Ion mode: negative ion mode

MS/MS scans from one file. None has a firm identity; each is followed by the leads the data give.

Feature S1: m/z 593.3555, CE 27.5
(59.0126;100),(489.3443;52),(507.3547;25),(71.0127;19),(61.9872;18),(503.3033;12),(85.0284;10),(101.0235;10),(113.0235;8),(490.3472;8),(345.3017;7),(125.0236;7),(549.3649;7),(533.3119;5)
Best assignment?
Losses from the precursor: C3H2O3 to 507.3547. Candidate ion formulas, none certain: C30H49N4O8- 0.18. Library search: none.

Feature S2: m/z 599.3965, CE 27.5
(307.1922;100) C18H27O4-,(289.1816;76) C18H25O3-,(291.1972;54) C18H27O3-,(325.2029;28) C18H29O5-,(245.1915;20) C17H25O-,(165.1279;14) C11H17O-,(171.1022;12) C9H15O3-,(153.0915;8) C9H13O2-,(191.1436;8) C13H19O-,(163.1124;7) C11H15O-,(185.1178;7) C10H17O3-,(247.2079;7) C17H27O-,(308.1954;7),(290.1838;6)
Best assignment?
Tentative composition C36H55O7-.

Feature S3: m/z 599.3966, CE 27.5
(309.2077;100) C18H29O4-,(289.1815;35) C18H25O3-,(291.1973;33) C18H27O3-,(307.1921;30) C18H27O4-,(310.2101;9),(78.9579;9),(283.2646;9) C18H35O2-,(245.1908;7) C17H25O-,(247.2066;5) C17H27O-,(152.9953;5),(581.3878;5),(185.1179;4) C10H17O3-,(59.0126;4),(325.2025;4)
What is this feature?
Tentative composition C36H55O7-.

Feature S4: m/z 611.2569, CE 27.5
(611.2560;100) C26H43O16- (precursor),(431.1929;87) C20H31O10-,(251.1291;71) C14H19O4-,(59.0126;49),(207.1389;36) C13H19O2-,(71.0126;26),(89.0234;22),(99.0442;20),(317.0303;17) C15H9O8-,(101.0234;14),(449.2039;12) C20H33O11-,(151.0029;10),(449.0652;10),(113.0236;10) C5H5O3-
Identity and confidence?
Likely formula C26H44O16 ([M-H]-, ion C26H43O16-).

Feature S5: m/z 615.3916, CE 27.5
(307.1923;100) C18H27O4-,(289.1816;96) C18H25O3-,(325.2025;26) C18H29O5-,(245.1914;22) C17H25O-,(171.1026;11) C9H15O3-,(185.1180;11) C10H17O3-,(191.1443;10) C13H19O-,(290.1844;9),(163.1126;9) C11H15O-,(308.1960;9),(153.0916;8) C9H13O2-,(207.1024;6) C12H15O3-,(209.1183;6) C12H17O3-,(125.0968;5) C8H13O-
Identity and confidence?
Tentative composition C36H55O8-.

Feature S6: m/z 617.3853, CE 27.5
(617.3853;100) C39H53O6- (precursor),(145.0288;85) C9H5O2-,(307.1920;27) C18H27O4-,(309.2080;27) C18H29O4-,(117.0337;22) C8H5O-,(289.1815;19) C18H25O3-,(325.2024;10) C18H29O5-,(291.1972;8) C18H27O3-,(119.0494;7) C8H7O-,(146.0322;5),(245.1912;4) C17H25O-,(171.1018;3) C9H15O3-,(209.1182;3),(308.1943;3)
Best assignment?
Tentative composition C39H53O6-.
Structure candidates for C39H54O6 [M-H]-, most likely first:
- 3-O-cis-Coumaroylmaslinic acid, CC1(C)CCC2(C(=O)O)CCC3(C)C(=CCC4C5(C)CC(O)C(OC(=O)C=Cc6ccc(O)cc6)C(C)(C)C5CCC43C)C2C1 22%
- 3-O-E-p-coumaroyl alphitolic acid, C=C(C)C1CCC2(C(=O)O)CCC3(C)C(CCC4C5(C)CC(O)C(OC(=O)C=Cc6ccc(O)cc6)C(C)(C)C5CCC43C)C12 6%
- 2-O-E-p-coumaroyl alphitolic acid, C=C(C)C1CCC2(C(=O)O)CCC3(C)C(CCC4C5(C)CC(OC(=O)C=Cc6ccc(O)cc6)C(O)C(C)(C)C5CCC43C)C12 5%
- CC1CC(C(=O)O)C2CCC3(C)C(=CCC4C5(C)CC(O)C(OC(=O)C=Cc6ccc(O)cc6)C(C)(C)C5CCC43C)C2C1C 3%
- none of these 64%

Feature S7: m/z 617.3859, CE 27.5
(145.0289;100) C9H5O2-,(617.3858;89) C39H53O6- (precursor),(117.0338;27) C8H5O-,(119.0494;7) C8H7O-,(146.0323;4)
What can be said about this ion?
Tentatively 3-O-E-p-coumaroyl alphitolic acid, C=C(C)C1CCC2(C(=O)O)CCC3(C)C(CCC4C5(C)CC(O)C(OC(=O)C=Cc6ccc(O)cc6)C(C)(C)C5CCC43C)C12 or a related isomer (C39H54O6, [M-H]-). Class: Prenol lipids.
Structure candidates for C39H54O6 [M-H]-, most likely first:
- 3-O-cis-Coumaroylmaslinic acid, CC1(C)CCC2(C(=O)O)CCC3(C)C(=CCC4C5(C)CC(O)C(OC(=O)C=Cc6ccc(O)cc6)C(C)(C)C5CCC43C)C2C1 10%
- CC1CCC2(C(=O)O)CCC3(C)C(=CCC4C5(C)CC(O)C(OC(=O)C=Cc6ccc(O)cc6)C(C)(C)C5CCC43C)C2C1C 5%
- 3-O-E-p-coumaroyl alphitolic acid, C=C(C)C1CCC2(C(=O)O)CCC3(C)C(CCC4C5(C)CC(O)C(OC(=O)C=Cc6ccc(O)cc6)C(C)(C)C5CCC43C)C12 5%
- CC1CC(C(=O)O)C2CCC3(C)C(=CCC4C5(C)CC(O)C(OC(=O)C=Cc6ccc(O)cc6)C(C)(C)C5CCC43C)C2C1C 4%
- none of these 76%

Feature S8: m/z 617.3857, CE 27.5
(145.0288;100) C9H5O2-,(617.3857;83) C39H53O6- (precursor),(117.0337;25) C8H5O-,(119.0494;15) C8H7O-,(146.0322;4),(309.2078;3),(497.3277;2)
What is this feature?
Tentatively 3-O-E-p-coumaroyl alphitolic acid, C=C(C)C1CCC2(C(=O)O)CCC3(C)C(CCC4C5(C)CC(O)C(OC(=O)C=Cc6ccc(O)cc6)C(C)(C)C5CCC43C)C12 or a related isomer (C39H54O6, [M-H]-). Class: Prenol lipids.
Structure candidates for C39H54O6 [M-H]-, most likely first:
- 3-O-cis-Coumaroylmaslinic acid, CC1(C)CCC2(C(=O)O)CCC3(C)C(=CCC4C5(C)CC(O)C(OC(=O)C=Cc6ccc(O)cc6)C(C)(C)C5CCC43C)C2C1 10%
- CC1CCC2(C(=O)O)CCC3(C)C(=CCC4C5(C)CC(O)C(OC(=O)C=Cc6ccc(O)cc6)C(C)(C)C5CCC43C)C2C1C 5%
- 3-O-E-p-coumaroyl alphitolic acid, C=C(C)C1CCC2(C(=O)O)CCC3(C)C(CCC4C5(C)CC(O)C(OC(=O)C=Cc6ccc(O)cc6)C(C)(C)C5CCC43C)C12 5%
- CC1CC(C(=O)O)C2CCC3(C)C(=CCC4C5(C)CC(O)C(OC(=O)C=Cc6ccc(O)cc6)C(C)(C)C5CCC43C)C2C1C 4%
- none of these 76%

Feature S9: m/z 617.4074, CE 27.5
(307.1921;100) C18H27O4-,(289.1815;72) C18H25O3-,(309.2078;41) C18H29O4-,(197.1181;33) C11H17O3-,(325.2025;29) C18H29O5-,(245.1913;17) C17H25O-,(171.1020;13) C9H15O3-,(145.0288;12) C9H5O2-,(291.1974;9) C18H27O3-,(111.0808;9) C7H11O-,(191.1439;9) C13H19O-,(308.1950;9),(153.0914;8) C9H13O2-,(185.1180;8) C10H17O3-
Best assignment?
Tentative composition C36H57O8-.

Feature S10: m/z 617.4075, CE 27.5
(307.1922;100) C18H27O4-,(289.1817;78) C18H25O3-,(309.2077;61) C18H29O4-,(291.1973;43) C18H27O3-,(325.2025;35) C18H29O5-,(171.1021;18) C9H15O3-,(245.1915;18) C17H25O-,(209.1178;11) C12H17O3-,(153.0915;9) C9H13O2-,(308.1955;9),(163.1124;9) C11H15O-,(185.1179;9) C10H17O3-,(125.0965;8) C8H13O-,(191.1434;8) C13H19O-
Best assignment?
Tentative composition C36H57O8-.

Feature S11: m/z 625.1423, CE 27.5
(316.0229;100) C15H8O8-•,(625.1422;81) C27H29O17- (precursor),(271.0253;37),(287.0205;23),(317.0291;18),(178.9982;7),(151.0031;6),(270.0173;6),(214.0273;5),(242.0224;5),(259.0252;5) C13H7O6-,(243.0297;3),(272.0281;3),(288.0251;3)
Best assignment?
Tentatively myricetin 3-O-[beta-glucosyl-(1->2)-rhamnoside], CC1OC(Oc2c(-c3cc(O)c(O)c(O)c3)oc3cc(O)cc(O)c3c2=O)C(OC2OC(CO)C(O)C(O)C2O)C(O)C1O or a related isomer (C27H30O17, [M-H]-). Class: Flavonoids.
Structure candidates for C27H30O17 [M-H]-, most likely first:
- myricetin 3-O-[beta-glucosyl-(1->2)-rhamnoside], CC1OC(Oc2c(-c3cc(O)c(O)c(O)c3)oc3cc(O)cc(O)c3c2=O)C(OC2OC(CO)C(O)C(O)C2O)C(O)C1O 23%
- myricetin-3-rutinoside, CC1OC(OCC2OC(Oc3c(-c4cc(O)c(O)c(O)c4)oc4cc(O)cc(O)c4c3=O)C(O)C(O)C2O)C(O)C(O)C1O 13%
- CC1OC(Oc2c(-c3cc(O)c(O)c(O)c3)oc3cc(O)cc(O)c3c2=O)C(O)C(OC2OC(CO)C(O)C(O)C2O)C1O 5%
- none of these 59%

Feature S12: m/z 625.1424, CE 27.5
(299.0202;100),(625.1420;81) C27H29O17- (precursor),(271.0252;63),(301.0358;43) C15H9O7-,(463.0889;29) C21H19O12-,(462.0813;21) C21H18O12-•,(300.0260;17),(151.0031;8),(243.0306;5) C13H7O5-,(272.0291;5),(227.0354;4),(302.0388;4),(199.0399;4),(255.0295;3)
What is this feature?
Tentatively q-Gal-glu, O=c1c(OC2OC(CO)C(O)C(O)C2O)c(-c2ccc(O)c(O)c2)oc2cc(OC3OC(CO)C(O)C(O)C3O)cc(O)c12 or a related isomer (C27H30O17, [M-H]-). Class: Flavonoids.
Structure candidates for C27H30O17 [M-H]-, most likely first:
- q-Gal-glu, O=c1c(OC2OC(CO)C(O)C(O)C2O)c(-c2ccc(O)c(O)c2)oc2cc(OC3OC(CO)C(O)C(O)C3O)cc(O)c12 65%
- COC1OC(Oc2cc(O)c3c(=O)c(OC4OC(CO)C(O)C(O)C4O)c(-c4ccc(O)c(O)c4)oc3c2)C(O)C(O)C1O 4%
- none of these 31%

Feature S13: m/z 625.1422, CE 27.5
(315.0152;100),(625.1419;81) C27H29O17- (precursor),(287.0202;47),(478.0761;25) C21H18O13-•,(317.0308;18) C15H9O8-,(316.0206;14),(479.0824;9),(259.0251;6) C13H7O6-,(151.0030;5),(288.0242;4),(243.0306;4) C13H7O5-,(271.0252;4),(215.0350;3),(463.0905;3)
What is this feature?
Likely formula C27H30O17 ([M-H]-, ion C27H29O17-). Class: Flavonoids.
Structure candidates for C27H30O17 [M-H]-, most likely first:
- CC1OC(Oc2c(-c3cc(O)c(O)c(O)c3)oc3cc(OC4OC(CO)C(O)C(O)C4O)cc(O)c3c2=O)C(O)C(O)C1O 10%
- CC1OC(Oc2cc(O)c3c(=O)c(OC4OC(CO)C(O)C(O)C4O)c(-c4cc(O)c(O)c(O)c4)oc3c2)C(O)C(O)C1O (in silico) 3%
- none of these 87%

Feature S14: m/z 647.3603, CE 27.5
(145.0288;100) C9H5O2-,(647.3603;69) C39H51O8- (precursor),(117.0337;27) C8H5O-,(119.0493;12) C8H7O-,(146.0323;4),(163.0394;3),(85.0283;3),(603.3742;3)
What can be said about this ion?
Tentative composition C39H51O8-.

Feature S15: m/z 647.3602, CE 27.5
(145.0289;100) C9H5O2-,(647.3600;50) C39H51O8- (precursor),(117.0338;25) C8H5O-,(119.0494;4) C8H7O-,(146.0323;4),(163.0397;3),(453.3020;2)
Annotation?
Tentative composition C39H51O8-.

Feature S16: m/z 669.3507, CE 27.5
(223.1339;100) C13H19O3-,(209.1181;90) C12H17O3-,(227.1288;16) C12H19O4-,(253.0931;11) C9H17O8-,(195.1389;10) C12H19O2-,(459.2245;10) C22H35O10-,(205.1232;10) C13H17O2-,(224.1372;6),(59.0126;5),(210.1216;5),(83.0491;5),(71.0127;4),(167.1072;4),(179.1439;4)
What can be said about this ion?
Tentative composition C34H53O13-.

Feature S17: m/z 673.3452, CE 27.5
(209.1181;100) C12H17O3-,(227.1288;13) C12H19O4-,(315.0153;7),(462.0812;7),(210.1215;6),(253.0933;5) C9H17O8-,(83.0491;5),(316.0225;4),(163.1123;3),(287.0204;3),(165.1279;2),(59.0126;2)
Which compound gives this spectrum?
Likely the lipid MGDG 24:4;O4 (C33H54O14, [M-H]-).

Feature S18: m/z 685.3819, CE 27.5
(685.3821;100) C35H57O13- (precursor),(150.0681;34) C9H10O2-•,(523.3286;29) C29H47O8-,(179.1074;19) C11H15O2-,(477.3221;8) C28H45O6-,(164.0838;6) C10H12O2-•,(163.0758;6) C10H11O2-,(343.2129;6) C18H31O6-,(524.3323;5),(59.0127;3),(522.3217;3),(71.0128;3),(165.0188;3) C8H5O4-,(364.2269;3)
Annotation?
Tentative composition C35H57O13-.

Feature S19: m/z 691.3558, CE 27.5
(293.2128;100) C18H29O3-,(415.1464;26) C15H27O13-,(397.1358;22) C15H25O12-,(59.0126;17),(71.0127;14),(89.0234;11),(101.0234;10),(294.2159;9),(195.1387;9) C12H19O2-,(223.1338;6) C13H19O3-,(113.0236;5) C5H5O3-,(275.2020;5) C18H27O2-,(125.0236;3),(235.0824;3)
Best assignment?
Tentative composition C33H55O15-.

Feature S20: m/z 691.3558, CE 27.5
(293.2128;100) C18H29O3-,(415.1466;28) C15H27O13-,(397.1359;24) C15H25O12-,(59.0127;16),(71.0127;14),(89.0234;10),(101.0235;10),(294.2161;9),(195.1388;8) C12H19O2-,(223.1339;7) C13H19O3-,(487.3448;6) C30H47O5-,(113.0235;5) C5H5O3-,(275.2024;4) C18H27O2-,(125.0237;4)
Best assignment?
Tentative composition C33H55O15-.

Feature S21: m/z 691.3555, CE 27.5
(209.1181;100) C12H17O3-,(201.1130;22) C10H17O4-,(227.1289;15) C12H19O4-,(253.0931;8) C9H17O8-,(210.1215;6),(83.0491;4),(163.1124;4),(315.0152;3),(59.0126;3),(445.2076;3),(235.0822;3),(462.0826;3),(71.0126;3),(101.0234;2)
Which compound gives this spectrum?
Tentative composition C33H55O15-.

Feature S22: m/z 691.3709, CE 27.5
(469.2966;100) C29H41O5-,(470.3001;14),(73.0283;14),(487.3074;12) C29H43O6-,(59.0126;12),(451.2861;10) C29H39O4-,(101.0234;9),(483.3123;8) C30H43O5-,(71.0127;6),(673.2150;6),(409.2759;5) C27H37O3-,(151.0030;4),(178.9982;4),(511.3078;4)
What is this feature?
Likely formula C37H56O12 ([M-H]-, ion C37H55O12-).

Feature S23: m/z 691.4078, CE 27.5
(487.3438;100) C30H47O5-,(488.3473;17)
What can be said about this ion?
Tentatively CC(=O)OCC1OC(OC(=O)C23CCC(C)C(C)(O)C2C2=CCC4C5(C)CC(O)C(O)C(C)(C)C5CCC4(C)C2(C)CC3)C(O)C(O)C1O or a related isomer (C38H60O11, [M-H]-). Class: Prenol lipids.
Structure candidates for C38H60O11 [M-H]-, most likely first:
- CC(=O)OCC1OC(OC(=O)C23CCC(C)C(C)(O)C2C2=CCC4C5(C)CC(O)C(O)C(C)(C)C5CCC4(C)C2(C)CC3)C(O)C(O)C1O 29%
- none of these 71%

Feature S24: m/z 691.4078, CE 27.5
(487.3437;100) C30H47O5-,(488.3473;17),(469.3331;10) C30H45O4-
Best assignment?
Tentatively CC(=O)OCC1OC(OC(=O)C23CCC(C)C(C)(O)C2C2=CCC4C5(C)CC(O)C(O)C(C)(C)C5CCC4(C)C2(C)CC3)C(O)C(O)C1O or a related isomer (C38H60O11, [M-H]-). Class: Prenol lipids.
Structure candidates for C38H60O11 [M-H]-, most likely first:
- CC(=O)OCC1OC(OC(=O)C23CCC(C)C(C)(O)C2C2=CCC4C5(C)CC(O)C(O)C(C)(C)C5CCC4(C)C2(C)CC3)C(O)C(O)C1O 29%
- none of these 71%

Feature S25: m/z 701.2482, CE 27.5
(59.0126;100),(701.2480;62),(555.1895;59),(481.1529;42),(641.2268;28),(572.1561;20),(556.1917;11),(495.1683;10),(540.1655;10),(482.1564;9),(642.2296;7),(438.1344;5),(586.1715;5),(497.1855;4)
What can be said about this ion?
Losses from the precursor: C2H4O2 to 641.2268, C6H10O4 to 555.1895. Formula: undetermined. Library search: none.

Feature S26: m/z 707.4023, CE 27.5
(485.3279;100) C30H45O5-,(59.0126;39),(309.2076;25) C18H29O4-,(291.1972;14) C18H27O3-,(486.3314;14),(415.1458;7),(397.1356;6) C15H25O12-,(71.0127;5),(89.0233;5),(503.3377;5) C30H47O6-,(101.0234;4),(310.2116;2),(113.0234;2)
Best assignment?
Likely formula C36H56O10 ([M+CH3COO]-, ion C38H59O12-).

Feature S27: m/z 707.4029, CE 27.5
(503.3390;100) C30H47O6-,(504.3424;13),(59.0126;2)
Annotation?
Tentatively CC(=O)OCC1OC(OC(=O)C23CCC(C)C(C)(O)C2C2=CCC4C5(C)CC(O)C(O)C(C)(CO)C5CCC4(C)C2(C)CC3)C(O)C(O)C1O or a related isomer (C38H60O12, [M-H]-). Class: Prenol lipids.
Structure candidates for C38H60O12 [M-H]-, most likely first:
- CC(=O)OCC1OC(OC(=O)C23CCC(C)C(C)(O)C2C2=CCC4C5(C)CC(O)C(O)C(C)(CO)C5CCC4(C)C2(C)CC3)C(O)C(O)C1O 10%
- none of these 90%

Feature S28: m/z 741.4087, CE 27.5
(519.3336;100) C30H47O7-,(371.2598;15) C24H35O3-,(520.3372;14),(561.3448;13) C32H49O8-,(405.2650;11) C24H37O5-,(59.0126;11),(71.0491;7),(319.2437;6) C24H31-,(501.3233;5) C30H45O6-,(385.2761;3),(71.0126;3),(113.0236;3),(305.2276;2)
Best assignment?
Tentatively CC1CCC2(C(=O)OC3OC(CO)C(O)C(O)C3O)CCC3(C)C(=CCC4C5(C)CC(O)C(O)C(CO)(CO)C5CCC43C)C2C1(C)O or a related isomer (C36H58O12, [M+CH3COO]-).
Structure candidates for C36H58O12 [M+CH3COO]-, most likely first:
- CC1(C)CCC2(C(=O)OC3OC(CO)C(O)C(O)C3O)CCC3(C)C(=CCC4C5(C)CC(O)C(O)C(CO)(CO)C5CCC43C)C2C1O 4%
- CC1CCC2(C(=O)OC3OC(CO)C(O)C(O)C3O)CCC3(C)C(=CCC4C5(C)CC(O)C(O)C(CO)(CO)C5CCC43C)C2C1(C)O 4%
- CC1(O)C(CO)CCC2(C(=O)OC3OC(CO)C(O)C(O)C3O)CCC3(C)C(=CCC4C5(C)CC(O)C(O)C(C)(CO)C5CCC43C)C21 3%
- none of these 89%

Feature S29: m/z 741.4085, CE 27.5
(519.3333;100) C30H47O7-,(59.0126;28),(520.3367;16),(501.3234;6) C30H45O6-,(681.3868;2),(741.4102;2) C38H61O14- (precursor)
Identity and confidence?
Tentatively CC1CCC2(C(=O)OC3OC(CO)C(O)C(O)C3O)CCC3(C)C(=CCC4C5(C)CC(O)C(O)C(CO)(CO)C5CCC43C)C2C1(C)O or a related isomer (C36H58O12, [M+CH3COO]-). Class: Prenol lipids.
Structure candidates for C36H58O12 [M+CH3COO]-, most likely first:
- CC1(C)CCC2(C(=O)OC3OC(CO)C(O)C(O)C3O)CCC3(C)C(=CCC4C5(C)CC(O)C(O)C(CO)(CO)C5CCC43C)C2C1O 4%
- CC1CCC2(C(=O)OC3OC(CO)C(O)C(O)C3O)CCC3(C)C(=CCC4C5(C)CC(O)C(O)C(CO)(CO)C5CCC43C)C2C1(C)O 4%
- CC1(O)C(CO)CCC2(C(=O)OC3OC(CO)C(O)C(O)C3O)CCC3(C)C(=CCC4C5(C)CC(O)C(O)C(C)(CO)C5CCC43C)C21 3%
- none of these 89%
